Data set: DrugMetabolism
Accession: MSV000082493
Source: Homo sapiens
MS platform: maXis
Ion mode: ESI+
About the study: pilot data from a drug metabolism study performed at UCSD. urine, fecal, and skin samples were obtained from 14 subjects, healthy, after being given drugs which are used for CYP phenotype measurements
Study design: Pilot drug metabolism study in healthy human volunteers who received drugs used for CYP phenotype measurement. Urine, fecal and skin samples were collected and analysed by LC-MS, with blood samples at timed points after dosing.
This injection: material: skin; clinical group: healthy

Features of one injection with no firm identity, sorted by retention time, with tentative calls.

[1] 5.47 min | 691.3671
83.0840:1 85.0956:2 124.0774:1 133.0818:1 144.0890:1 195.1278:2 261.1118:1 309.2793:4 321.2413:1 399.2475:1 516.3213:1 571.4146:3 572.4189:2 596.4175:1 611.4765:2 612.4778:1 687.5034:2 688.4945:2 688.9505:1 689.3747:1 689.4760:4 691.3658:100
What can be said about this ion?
By mass alone: 83.0840 C6H11+.

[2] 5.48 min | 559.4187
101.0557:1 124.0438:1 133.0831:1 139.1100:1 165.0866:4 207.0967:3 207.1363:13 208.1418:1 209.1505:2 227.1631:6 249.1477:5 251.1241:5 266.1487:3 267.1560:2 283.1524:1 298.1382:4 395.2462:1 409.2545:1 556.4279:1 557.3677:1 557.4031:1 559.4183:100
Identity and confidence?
Likely formula C29H60O8 ([M+Na]+, ion C29H60NaO8+). This ion alone may not settle the call.
Fragment ions: m/z 559.4183 C29H60NaO8+ precursor; m/z 249.1477 C15H21O3+

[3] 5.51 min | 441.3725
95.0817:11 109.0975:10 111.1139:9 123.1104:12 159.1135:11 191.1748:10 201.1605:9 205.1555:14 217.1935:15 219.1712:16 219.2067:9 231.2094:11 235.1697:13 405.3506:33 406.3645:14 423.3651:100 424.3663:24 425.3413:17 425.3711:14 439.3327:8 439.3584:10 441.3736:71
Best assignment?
Composition C30H49O2+; not identified further.

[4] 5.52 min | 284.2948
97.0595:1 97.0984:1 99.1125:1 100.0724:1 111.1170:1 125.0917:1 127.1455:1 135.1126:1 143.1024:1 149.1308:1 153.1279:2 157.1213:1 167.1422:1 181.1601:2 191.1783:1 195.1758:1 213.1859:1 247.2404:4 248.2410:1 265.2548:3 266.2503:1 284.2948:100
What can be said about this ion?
Best ion formula, uncertain: C18H38NO+.

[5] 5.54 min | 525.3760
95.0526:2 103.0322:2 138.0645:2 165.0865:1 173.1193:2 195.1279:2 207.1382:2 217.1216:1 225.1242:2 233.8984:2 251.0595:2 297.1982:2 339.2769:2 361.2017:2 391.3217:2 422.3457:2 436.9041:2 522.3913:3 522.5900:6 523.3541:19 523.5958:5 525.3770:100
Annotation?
Best ion formula, uncertain: C28H54NaO7+. This scan alone may not settle the call.

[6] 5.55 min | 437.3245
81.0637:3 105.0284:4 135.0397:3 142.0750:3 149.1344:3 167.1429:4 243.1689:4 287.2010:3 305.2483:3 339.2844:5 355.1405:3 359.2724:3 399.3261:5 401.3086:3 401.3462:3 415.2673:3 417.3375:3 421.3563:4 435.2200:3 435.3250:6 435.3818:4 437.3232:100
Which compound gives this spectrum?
Best ion formula, uncertain: C24H46NaO5+. This ion alone may not settle the call.

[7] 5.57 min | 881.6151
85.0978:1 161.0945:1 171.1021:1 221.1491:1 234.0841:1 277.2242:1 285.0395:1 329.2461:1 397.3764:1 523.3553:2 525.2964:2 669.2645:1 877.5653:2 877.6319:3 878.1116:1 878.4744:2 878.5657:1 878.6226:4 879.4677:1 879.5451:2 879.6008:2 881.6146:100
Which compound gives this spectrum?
Best ion formula, uncertain: C44H90NaO15+. This ion alone may not settle the call.

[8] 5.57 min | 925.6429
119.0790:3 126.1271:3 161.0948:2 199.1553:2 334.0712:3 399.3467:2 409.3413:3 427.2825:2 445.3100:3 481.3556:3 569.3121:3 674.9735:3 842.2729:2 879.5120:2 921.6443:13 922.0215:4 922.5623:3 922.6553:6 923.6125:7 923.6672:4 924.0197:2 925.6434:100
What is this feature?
Best ion formula, uncertain: C46H94NaO16+. This ion alone may not settle the call.

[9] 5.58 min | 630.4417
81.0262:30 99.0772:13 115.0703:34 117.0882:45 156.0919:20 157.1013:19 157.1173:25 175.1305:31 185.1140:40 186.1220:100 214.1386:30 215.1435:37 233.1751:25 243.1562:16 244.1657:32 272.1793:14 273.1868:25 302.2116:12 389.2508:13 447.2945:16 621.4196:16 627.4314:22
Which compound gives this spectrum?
Best ion formula, uncertain: C36H60N3O6+. The call may need more than this one scan.
Fragment ions: m/z 302.2116 C19H28NO2+; m/z 244.1657 C11H22N3O3+; m/z 233.1751 C12H25O4+; m/z 215.1435 C15H19O+; m/z 186.1220 C8H16N3O2+; m/z 157.1013 C12H13+

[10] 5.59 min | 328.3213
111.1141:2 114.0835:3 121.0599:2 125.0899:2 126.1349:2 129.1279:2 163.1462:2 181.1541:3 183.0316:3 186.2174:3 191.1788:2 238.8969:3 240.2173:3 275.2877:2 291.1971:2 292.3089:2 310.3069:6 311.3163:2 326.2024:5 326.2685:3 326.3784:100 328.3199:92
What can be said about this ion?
Best ion formula, uncertain: C20H42NO2+.

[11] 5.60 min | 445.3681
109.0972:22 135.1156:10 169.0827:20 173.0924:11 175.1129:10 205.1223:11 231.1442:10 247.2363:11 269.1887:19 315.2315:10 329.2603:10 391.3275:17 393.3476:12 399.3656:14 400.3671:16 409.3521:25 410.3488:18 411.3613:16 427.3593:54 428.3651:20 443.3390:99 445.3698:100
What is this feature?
Best ion formula, uncertain: C29H49O3+.

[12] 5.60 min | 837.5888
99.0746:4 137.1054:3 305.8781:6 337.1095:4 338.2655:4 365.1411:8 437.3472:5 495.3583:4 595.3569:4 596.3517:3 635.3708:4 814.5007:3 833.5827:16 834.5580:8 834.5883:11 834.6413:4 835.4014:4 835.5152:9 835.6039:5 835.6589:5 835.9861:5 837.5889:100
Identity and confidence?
Best ion formula, uncertain: C42H86NaO14+. This ion alone may not settle the call.

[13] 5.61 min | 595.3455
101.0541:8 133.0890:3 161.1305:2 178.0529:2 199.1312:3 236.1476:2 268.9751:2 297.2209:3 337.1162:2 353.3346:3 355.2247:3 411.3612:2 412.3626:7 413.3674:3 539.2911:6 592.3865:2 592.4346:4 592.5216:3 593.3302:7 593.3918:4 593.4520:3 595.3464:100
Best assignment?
Best ion formula, uncertain: C30H52NaO10+. This ion alone may not settle the call.

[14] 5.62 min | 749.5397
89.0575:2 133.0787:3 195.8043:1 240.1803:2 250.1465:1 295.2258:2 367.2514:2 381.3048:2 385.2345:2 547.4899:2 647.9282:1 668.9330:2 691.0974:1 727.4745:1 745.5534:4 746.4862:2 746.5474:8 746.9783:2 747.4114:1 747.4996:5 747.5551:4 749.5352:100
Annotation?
Best ion formula, uncertain: C38H78NaO12+. This ion alone may not settle the call.

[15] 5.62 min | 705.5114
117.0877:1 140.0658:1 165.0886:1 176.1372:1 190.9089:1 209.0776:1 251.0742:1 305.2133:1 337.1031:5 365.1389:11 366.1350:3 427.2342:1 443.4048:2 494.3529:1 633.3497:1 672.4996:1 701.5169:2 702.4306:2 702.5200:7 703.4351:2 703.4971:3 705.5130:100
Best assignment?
Best ion formula, uncertain: C36H74NaO11+. This ion alone may not settle the call.

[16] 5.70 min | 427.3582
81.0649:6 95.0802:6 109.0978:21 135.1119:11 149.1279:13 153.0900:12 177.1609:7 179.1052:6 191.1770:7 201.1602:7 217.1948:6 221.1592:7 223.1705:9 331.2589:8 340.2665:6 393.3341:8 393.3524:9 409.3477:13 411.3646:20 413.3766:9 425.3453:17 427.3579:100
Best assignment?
Best ion formula, uncertain: C29H47O2+.

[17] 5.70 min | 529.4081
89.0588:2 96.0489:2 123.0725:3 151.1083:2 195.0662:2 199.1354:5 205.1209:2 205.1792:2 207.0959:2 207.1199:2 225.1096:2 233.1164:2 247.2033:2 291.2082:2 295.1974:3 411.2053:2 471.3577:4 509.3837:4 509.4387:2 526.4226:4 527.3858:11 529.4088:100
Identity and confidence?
Composition C28H58NaO7+; not identified further. This ion alone may not settle the call.

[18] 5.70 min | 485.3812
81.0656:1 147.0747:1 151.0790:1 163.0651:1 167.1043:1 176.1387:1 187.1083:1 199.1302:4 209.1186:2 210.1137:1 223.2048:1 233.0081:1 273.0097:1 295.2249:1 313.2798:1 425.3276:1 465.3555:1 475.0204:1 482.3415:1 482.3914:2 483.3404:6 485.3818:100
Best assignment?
Composition C26H54NaO6+; not identified further. This ion alone may not settle the call.

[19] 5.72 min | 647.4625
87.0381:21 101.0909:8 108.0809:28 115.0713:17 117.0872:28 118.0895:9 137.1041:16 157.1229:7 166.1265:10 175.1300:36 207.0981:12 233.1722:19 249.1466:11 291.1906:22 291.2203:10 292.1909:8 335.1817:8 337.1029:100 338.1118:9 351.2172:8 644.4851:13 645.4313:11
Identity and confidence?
By mass alone: 157.1229 C9H17O2+, 108.0809 C7H10N+.

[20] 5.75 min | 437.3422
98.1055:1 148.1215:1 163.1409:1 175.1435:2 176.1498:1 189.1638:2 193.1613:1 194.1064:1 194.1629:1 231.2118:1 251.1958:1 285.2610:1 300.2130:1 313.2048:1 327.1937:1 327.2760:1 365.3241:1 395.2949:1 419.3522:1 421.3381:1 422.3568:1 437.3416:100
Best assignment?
Best ion formula, uncertain: C30H45O2+. This scan alone may not settle the call.

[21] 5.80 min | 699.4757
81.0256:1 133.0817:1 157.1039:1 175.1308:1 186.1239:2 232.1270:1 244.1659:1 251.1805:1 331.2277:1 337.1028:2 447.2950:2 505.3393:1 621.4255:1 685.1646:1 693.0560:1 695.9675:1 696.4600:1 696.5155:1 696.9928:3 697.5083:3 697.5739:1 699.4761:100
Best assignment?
Losses from the precursor: C6H6 to 621.4255.

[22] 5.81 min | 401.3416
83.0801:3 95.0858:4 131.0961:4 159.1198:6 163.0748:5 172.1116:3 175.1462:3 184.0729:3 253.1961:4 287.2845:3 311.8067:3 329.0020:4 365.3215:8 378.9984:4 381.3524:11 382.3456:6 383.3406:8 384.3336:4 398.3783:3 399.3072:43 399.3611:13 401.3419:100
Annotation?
Best ion formula, uncertain: C27H45O2+. This scan alone may not settle the call.
